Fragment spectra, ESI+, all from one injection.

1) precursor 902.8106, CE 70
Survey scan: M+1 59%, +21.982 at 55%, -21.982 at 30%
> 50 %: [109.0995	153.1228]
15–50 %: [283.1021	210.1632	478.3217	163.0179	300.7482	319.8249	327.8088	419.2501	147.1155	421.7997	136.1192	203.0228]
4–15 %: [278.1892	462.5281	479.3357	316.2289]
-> Best ion formula, uncertain: C57H108NO6+. Retention time: 899 s.

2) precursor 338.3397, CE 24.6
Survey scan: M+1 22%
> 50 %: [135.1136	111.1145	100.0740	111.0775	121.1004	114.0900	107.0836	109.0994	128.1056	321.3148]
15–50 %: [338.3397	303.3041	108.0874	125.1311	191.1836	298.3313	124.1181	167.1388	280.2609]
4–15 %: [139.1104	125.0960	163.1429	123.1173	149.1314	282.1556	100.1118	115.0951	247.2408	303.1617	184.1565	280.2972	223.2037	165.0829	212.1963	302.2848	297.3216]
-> Ion formula C22H44NO+; adduct and structure open. A better scan would help confirm this. Much of the strong signal is not assigned to this ion. Retention time: 906 s.

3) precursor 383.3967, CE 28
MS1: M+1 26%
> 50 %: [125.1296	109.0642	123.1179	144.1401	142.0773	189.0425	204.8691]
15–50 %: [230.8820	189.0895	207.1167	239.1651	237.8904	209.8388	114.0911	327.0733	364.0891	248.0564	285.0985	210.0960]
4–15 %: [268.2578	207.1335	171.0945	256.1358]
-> By mass alone: 114.0911 C6H12NO+, 109.0642 C7H9O+. Retention time: 907 s.

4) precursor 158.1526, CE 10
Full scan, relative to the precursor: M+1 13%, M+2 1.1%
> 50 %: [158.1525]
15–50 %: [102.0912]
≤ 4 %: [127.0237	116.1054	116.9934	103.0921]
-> Best ion formula, uncertain: C9H20NO+. Retention time: 910 s.
Fragment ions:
- 102.0912: C5H12NO+
- 116.1054: C6H14NO+
- 158.1525: C9H20NO+ (precursor)

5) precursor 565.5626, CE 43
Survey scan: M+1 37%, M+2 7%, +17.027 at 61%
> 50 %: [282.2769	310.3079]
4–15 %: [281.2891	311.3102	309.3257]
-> Likely N-[2-(hexadecanoylamino)ethyl]octadecanamide, CCCCCCCCCCCCCCCCCC(=O)NCCNC(=O)CCCCCCCCCCCCCCC or a close isomer (C36H72N2O2, [M+H]+). Retention time: 906 s.
Possible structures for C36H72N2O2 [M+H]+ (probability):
- N-[2-(hexadecanoylamino)ethyl]octadecanamide, CCCCCCCCCCCCCCCCCC(=O)NCCNC(=O)CCCCCCCCCCCCCCC 0.73
- other 0.27
Fragment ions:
- 282.2769: C18H36NO+
- 309.3257: C20H41N2+
- 310.3079: C20H40NO+

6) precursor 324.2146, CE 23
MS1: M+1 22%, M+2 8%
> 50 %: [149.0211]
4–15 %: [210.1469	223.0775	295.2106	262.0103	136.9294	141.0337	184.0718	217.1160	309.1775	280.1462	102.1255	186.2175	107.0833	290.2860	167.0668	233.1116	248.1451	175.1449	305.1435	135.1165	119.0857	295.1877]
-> Best ion formula, uncertain: C18H30NO4+. A better scan would help confirm this. Much of the strong signal is not assigned to this ion. Retention time: 911 s.

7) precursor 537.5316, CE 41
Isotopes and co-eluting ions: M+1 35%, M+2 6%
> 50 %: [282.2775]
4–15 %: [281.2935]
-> [M+H]+ of C34H68N2O2; a weak lead is N-[2-(hexadecanoylamino)ethyl]hexadecanamide, CCCCCCCCCCCCCCCC(=O)NCCNC(=O)CCCCCCCCCCCCCCC or something close to it. Retention time: 898 s.
Possible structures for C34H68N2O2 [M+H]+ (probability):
- N-[2-(hexadecanoylamino)ethyl]hexadecanamide, CCCCCCCCCCCCCCCC(=O)NCCNC(=O)CCCCCCCCCCCCCCC 0.67
- 2-hexyl-N-[2-(2-hexyldecanoylamino)ethyl]decanamide, CCCCCCCCC(CCCCCC)C(=O)NCCNC(=O)C(CCCCCC)CCCCCCCC 0.03
- other 0.30
Fragment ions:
- 281.2935: C18H37N2+
- 282.2775: C18H36NO+

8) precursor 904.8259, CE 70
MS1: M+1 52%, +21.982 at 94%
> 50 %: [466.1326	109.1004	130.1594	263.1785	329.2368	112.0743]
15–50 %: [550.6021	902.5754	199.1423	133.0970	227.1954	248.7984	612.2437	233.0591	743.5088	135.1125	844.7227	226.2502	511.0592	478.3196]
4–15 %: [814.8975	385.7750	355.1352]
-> Best ion formula, uncertain: C57H110NO6+. Retention time: 902 s.

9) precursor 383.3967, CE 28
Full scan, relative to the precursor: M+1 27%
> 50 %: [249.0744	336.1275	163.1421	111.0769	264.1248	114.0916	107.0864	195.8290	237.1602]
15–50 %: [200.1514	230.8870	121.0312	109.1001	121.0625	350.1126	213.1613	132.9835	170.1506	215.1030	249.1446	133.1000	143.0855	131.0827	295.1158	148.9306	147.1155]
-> By mass alone: 163.1421 C7H19N2O2+, 147.1155 C11H15+, 133.1000 C10H13+, 109.1001 C8H13+. Retention time: 899 s.

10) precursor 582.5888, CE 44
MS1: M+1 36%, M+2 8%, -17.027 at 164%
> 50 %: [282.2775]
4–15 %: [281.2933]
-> Best ion formula, uncertain: C36H76N3O2+. Retention time: 907 s.
Possible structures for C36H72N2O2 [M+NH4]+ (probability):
- N-[2-(hexadecanoylamino)ethyl]octadecanamide, CCCCCCCCCCCCCCCCCC(=O)NCCNC(=O)CCCCCCCCCCCCCCC 0.43
- other 0.57
Fragment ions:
- 281.2933: C18H37N2+
- 282.2775: C18H36NO+

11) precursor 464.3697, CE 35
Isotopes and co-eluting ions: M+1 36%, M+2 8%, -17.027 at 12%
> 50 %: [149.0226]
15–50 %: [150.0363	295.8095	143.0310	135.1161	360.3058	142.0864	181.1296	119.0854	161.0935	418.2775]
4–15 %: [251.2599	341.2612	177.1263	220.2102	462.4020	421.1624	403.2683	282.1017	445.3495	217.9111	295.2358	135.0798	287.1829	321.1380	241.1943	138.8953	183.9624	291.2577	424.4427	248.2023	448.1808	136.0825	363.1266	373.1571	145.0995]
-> Best ion formula, uncertain: C28H50NO4+. Much of the strong signal is not assigned to this ion. Retention time: 910 s.

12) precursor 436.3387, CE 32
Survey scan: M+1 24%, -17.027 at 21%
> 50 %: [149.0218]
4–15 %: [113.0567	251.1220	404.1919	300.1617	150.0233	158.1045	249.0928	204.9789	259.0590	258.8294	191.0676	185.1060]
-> Best ion formula, uncertain: C26H46NO4+. Retention time: 907 s.
Fragment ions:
- 149.0218: C8H5O3+

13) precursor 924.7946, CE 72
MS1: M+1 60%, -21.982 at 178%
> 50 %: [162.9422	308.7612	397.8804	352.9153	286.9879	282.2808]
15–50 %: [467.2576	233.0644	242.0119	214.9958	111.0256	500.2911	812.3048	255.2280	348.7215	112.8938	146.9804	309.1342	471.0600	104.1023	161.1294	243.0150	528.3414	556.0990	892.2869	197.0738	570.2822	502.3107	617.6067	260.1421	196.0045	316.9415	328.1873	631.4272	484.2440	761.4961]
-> Best ion formula, uncertain: C57H107NNaO6+. This ion alone may not settle the call. Much of the strong signal is not assigned to this ion. Retention time: 911 s.

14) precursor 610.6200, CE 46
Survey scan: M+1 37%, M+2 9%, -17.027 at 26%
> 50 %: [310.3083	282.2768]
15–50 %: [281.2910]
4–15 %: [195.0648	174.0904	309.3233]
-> Best ion formula, uncertain: C38H80N3O2+. This ion alone may not settle the call. Retention time: 907 s.
Fragment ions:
- 282.2768: C18H36NO+
- 309.3233: C20H41N2+
- 310.3083: C20H40NO+

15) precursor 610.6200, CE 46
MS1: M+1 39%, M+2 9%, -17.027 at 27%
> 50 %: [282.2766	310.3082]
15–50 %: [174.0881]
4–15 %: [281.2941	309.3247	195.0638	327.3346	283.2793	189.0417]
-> Best ion formula, uncertain: C38H80N3O2+. This ion alone may not settle the call. Retention time: 899 s.
Fragment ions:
- 281.2941: C18H37N2+
- 282.2766: C18H36NO+
- 309.3247: C20H41N2+
- 310.3082: C20H40NO+
- 327.3346: C20H43N2O+

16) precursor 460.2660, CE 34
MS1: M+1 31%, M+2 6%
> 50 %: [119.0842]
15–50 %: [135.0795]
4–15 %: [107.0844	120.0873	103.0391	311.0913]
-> Ion formula C26H38NO6+; adduct and structure open. A better scan would help confirm this. Retention time: 910 s.
Fragment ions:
- 103.0391: C4H7O3+
- 107.0844: C8H11+
- 119.0842: C9H11+
- 135.0795: C9H11O+

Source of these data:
Organism or sample type: Homo sapiens
Instrument: Agilent 6550 QTOF
Material: follicular fluid
Method: RPLC positive mode
Sample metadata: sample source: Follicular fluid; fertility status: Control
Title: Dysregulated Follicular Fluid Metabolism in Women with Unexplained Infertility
